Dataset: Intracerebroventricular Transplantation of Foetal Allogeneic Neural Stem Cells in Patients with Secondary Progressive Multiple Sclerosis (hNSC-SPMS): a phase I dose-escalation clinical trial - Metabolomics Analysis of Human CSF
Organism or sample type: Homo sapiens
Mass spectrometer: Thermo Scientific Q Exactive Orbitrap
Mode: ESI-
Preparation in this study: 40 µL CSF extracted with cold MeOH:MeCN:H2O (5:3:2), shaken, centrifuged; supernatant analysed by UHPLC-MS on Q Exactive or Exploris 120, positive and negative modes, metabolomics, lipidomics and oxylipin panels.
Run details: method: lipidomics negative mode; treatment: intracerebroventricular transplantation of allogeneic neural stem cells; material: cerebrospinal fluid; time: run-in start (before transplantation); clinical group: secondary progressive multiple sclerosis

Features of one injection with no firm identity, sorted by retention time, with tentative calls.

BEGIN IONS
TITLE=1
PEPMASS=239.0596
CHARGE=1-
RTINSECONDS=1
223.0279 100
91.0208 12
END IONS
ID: Formula candidates: C8H15O6S- (64% of fragment height). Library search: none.

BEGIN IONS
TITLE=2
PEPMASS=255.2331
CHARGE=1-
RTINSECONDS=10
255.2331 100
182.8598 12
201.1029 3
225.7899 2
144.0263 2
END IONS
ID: The ion is C16H31O2-.

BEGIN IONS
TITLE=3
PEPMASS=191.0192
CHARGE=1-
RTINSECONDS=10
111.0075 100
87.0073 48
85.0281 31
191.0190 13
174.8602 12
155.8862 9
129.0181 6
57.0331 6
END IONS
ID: The ion is C6H7O7-. This scan alone may not settle the call.

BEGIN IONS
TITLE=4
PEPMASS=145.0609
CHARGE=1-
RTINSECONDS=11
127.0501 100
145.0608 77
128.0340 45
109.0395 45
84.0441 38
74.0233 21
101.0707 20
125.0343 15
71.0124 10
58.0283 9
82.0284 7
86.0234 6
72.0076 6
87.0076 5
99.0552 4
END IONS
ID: Precursor loses NH3 to 128.0340, H2O to 127.0501, 2 H2O to 109.0395, CO2 to 101.0707. No formula scored well. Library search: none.

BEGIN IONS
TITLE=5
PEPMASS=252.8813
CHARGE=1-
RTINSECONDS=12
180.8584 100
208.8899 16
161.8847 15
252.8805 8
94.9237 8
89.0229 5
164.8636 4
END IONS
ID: Likely inorganic or metal-containing ion.

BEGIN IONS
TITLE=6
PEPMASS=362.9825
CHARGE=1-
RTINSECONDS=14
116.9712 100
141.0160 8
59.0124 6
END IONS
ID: Likely salt cluster ion: C8H12O8ClNa4-.

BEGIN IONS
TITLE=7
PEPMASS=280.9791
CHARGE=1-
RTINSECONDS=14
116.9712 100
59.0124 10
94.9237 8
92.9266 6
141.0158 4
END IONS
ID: Likely salt cluster ion: C6H9O6ClNa3-.

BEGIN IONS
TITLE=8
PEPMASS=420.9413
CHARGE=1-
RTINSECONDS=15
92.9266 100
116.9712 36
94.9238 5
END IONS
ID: Likely inorganic or metal-containing ion.

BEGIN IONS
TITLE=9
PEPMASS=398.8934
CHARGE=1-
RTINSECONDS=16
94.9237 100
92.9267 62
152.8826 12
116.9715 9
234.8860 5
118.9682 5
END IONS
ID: Likely inorganic or metal-containing ion.

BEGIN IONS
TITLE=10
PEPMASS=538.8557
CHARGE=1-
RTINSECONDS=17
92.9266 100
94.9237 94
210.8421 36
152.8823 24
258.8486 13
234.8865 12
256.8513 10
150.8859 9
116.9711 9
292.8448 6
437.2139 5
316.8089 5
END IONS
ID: Likely inorganic or metal-containing ion.

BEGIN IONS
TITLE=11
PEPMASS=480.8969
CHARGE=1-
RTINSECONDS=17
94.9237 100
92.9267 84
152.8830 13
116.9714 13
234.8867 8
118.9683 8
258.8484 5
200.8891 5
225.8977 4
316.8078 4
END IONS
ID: Likely inorganic or metal-containing ion.

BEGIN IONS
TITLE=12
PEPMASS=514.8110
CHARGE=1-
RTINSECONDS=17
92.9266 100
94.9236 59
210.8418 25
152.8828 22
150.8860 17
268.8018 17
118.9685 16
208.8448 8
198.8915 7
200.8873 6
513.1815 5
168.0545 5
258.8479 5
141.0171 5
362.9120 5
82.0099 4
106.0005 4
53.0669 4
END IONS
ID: Likely inorganic or metal-containing ion.

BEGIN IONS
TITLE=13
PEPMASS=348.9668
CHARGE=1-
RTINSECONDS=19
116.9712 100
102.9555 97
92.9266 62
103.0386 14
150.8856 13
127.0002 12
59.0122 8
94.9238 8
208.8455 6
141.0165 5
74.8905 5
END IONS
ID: Likely inorganic or metal-containing ion.

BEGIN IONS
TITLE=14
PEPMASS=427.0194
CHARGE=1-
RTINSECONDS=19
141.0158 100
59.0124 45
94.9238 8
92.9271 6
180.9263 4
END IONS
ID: Likely salt cluster ion: C10H16O11Na5-. This scan alone may not settle the call.

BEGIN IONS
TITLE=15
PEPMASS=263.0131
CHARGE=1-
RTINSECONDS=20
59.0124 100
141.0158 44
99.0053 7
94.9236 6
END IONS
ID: Likely salt cluster ion: C6H10O7Na3-.

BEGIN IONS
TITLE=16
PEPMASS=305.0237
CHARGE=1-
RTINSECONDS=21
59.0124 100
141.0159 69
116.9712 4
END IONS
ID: Likely salt cluster ion: C8H12O8Na3-. This scan alone may not settle the call.

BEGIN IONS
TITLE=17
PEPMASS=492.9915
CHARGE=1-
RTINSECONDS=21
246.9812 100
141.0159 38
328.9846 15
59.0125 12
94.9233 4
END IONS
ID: Likely inorganic or metal-containing ion.

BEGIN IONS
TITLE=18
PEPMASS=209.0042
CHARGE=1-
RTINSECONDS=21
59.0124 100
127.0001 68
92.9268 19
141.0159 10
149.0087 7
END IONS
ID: Likely salt cluster ion: C5H7O6Na2-.

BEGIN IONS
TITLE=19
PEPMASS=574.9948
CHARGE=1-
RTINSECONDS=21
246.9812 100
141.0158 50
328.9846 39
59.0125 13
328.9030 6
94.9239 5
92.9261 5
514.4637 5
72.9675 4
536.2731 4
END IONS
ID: Likely inorganic or metal-containing ion.
